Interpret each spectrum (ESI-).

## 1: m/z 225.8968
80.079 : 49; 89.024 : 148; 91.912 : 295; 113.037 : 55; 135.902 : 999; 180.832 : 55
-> Reads as inorganic or metal-containing ion. RT 2.9 min. Energy setting: 30.

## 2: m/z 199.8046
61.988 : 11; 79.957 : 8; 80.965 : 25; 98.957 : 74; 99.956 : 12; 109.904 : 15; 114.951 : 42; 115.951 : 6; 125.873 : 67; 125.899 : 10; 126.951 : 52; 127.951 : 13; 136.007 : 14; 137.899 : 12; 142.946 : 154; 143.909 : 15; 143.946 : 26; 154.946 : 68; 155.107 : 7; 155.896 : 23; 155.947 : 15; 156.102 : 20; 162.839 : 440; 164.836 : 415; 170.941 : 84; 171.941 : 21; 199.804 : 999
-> Reads as inorganic or metal-containing ion. RT 2.9 min. Energy setting: 30.

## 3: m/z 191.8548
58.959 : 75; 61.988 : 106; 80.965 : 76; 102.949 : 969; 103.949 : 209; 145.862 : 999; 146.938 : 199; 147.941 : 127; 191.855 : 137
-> Reads as inorganic or metal-containing ion. RT 2.9 min. Energy setting: 30.

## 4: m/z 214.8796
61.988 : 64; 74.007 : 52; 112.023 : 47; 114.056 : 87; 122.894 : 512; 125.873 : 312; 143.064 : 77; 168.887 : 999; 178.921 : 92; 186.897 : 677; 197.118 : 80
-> Reads as inorganic or metal-containing ion. RT 2.9 min. Energy setting: 30.

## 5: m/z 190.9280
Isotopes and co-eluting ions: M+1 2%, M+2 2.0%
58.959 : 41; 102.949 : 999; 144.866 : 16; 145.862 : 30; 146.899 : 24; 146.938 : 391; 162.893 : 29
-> Reads as inorganic or metal-containing ion. RT 2.9 min. Energy setting: 30.

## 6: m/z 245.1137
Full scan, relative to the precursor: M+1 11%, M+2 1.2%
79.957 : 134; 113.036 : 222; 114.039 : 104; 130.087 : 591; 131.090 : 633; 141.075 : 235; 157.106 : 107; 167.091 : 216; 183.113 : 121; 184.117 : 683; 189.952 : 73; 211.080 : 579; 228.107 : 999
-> The ion is C10H17N2O5-. This scan alone may not settle the call. Much of the strong signal is not assigned to this ion. RT 2.9 min. Energy setting: 30.

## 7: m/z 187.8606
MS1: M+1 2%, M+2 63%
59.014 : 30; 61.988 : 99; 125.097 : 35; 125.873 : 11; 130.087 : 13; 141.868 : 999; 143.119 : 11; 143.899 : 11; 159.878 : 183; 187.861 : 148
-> Reads as inorganic or metal-containing ion. RT 2.9 min. Energy setting: 30.

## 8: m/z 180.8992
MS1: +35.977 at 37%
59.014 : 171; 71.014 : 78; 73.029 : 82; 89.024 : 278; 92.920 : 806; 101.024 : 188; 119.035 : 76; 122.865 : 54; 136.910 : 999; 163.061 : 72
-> Reads as inorganic or metal-containing ion. RT 2.9 min. Energy setting: 30.

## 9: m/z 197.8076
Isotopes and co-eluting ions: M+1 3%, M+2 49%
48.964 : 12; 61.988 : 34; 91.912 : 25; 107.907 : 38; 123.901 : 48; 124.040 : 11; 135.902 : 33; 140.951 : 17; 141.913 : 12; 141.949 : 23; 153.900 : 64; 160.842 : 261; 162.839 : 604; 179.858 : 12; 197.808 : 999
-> Reads as inorganic or metal-containing ion. This scan alone may not settle the call. RT 2.9 min. Energy setting: 30.

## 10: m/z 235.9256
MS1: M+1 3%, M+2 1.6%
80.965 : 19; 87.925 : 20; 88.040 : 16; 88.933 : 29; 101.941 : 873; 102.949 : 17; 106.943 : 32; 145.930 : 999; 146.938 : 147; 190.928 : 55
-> Reads as inorganic or metal-containing ion. RT 2.9 min. Energy setting: 30.

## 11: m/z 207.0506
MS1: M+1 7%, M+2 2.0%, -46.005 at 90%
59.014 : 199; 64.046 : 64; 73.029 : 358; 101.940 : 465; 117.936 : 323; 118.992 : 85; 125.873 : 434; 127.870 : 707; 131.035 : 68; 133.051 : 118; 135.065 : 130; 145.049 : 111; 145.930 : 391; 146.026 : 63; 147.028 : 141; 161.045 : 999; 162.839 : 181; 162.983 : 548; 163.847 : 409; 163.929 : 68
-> The ion is C7H11O7-. Much of the strong signal is not assigned to this ion. RT 2.9 min. Energy setting: 30.

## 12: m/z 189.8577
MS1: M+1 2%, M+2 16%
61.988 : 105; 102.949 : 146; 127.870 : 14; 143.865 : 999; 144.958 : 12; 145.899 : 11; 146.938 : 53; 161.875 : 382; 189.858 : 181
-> Reads as inorganic or metal-containing ion. This scan alone may not settle the call. RT 2.9 min. Energy setting: 30.

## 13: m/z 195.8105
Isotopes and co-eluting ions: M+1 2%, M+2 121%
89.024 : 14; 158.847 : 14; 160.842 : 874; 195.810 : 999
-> Reads as inorganic or metal-containing ion. RT 2.9 min. Energy setting: 30.

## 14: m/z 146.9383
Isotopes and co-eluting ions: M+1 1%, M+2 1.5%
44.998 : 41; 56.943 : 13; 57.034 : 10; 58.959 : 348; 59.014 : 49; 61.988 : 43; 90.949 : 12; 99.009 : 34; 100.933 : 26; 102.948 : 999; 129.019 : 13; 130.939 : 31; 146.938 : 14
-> Probably not a sample metabolite as such: iron adduct ion, FeC2H3O4-. RT 2.9 min. Energy setting: 30.

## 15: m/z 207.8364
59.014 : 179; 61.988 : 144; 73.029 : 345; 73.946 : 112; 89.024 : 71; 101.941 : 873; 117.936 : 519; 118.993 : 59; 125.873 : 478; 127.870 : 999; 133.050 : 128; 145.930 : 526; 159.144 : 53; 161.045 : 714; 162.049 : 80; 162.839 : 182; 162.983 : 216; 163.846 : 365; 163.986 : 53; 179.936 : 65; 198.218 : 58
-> Reads as inorganic or metal-containing ion. The spectrum may be mixed. RT 2.9 min. Energy setting: 30.

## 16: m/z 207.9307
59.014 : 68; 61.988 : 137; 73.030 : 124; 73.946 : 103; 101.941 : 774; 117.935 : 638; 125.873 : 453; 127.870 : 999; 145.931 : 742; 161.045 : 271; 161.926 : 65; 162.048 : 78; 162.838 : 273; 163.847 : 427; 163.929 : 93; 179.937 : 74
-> Reads as inorganic or metal-containing ion. The spectrum may be mixed. RT 2.9 min. Energy setting: 30.

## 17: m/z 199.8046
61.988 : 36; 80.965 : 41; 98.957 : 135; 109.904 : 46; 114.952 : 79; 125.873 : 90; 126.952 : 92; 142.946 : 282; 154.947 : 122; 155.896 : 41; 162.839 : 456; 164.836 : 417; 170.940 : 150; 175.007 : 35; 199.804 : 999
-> Reads as inorganic or metal-containing ion. RT 2.9 min. Energy setting: 30.

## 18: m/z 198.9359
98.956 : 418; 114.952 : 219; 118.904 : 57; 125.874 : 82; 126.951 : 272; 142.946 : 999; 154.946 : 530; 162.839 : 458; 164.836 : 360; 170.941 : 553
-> Reads as inorganic or metal-containing ion. RT 2.9 min. Energy setting: 30.

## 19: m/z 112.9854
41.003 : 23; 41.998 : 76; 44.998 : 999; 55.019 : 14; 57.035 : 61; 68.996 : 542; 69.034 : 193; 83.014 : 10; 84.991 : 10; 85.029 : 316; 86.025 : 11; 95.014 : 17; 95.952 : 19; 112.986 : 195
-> C2F3O2-; most likely C2HF3O2 as [M-H]-. No structure assigned. Much of the strong signal is not assigned to this ion. RT 2.9 min. Energy setting: 30.

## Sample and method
Organism: Mus musculus
Mass spectrometer: Thermo Orbitrap Exploris 120
This injection: material: ileal contents; treatment: sodium fluoride (gavage); time: 8 weeks; strain: C57BL/6J; extract: 80% methanol-water; dose: 24 mg/kg
Project: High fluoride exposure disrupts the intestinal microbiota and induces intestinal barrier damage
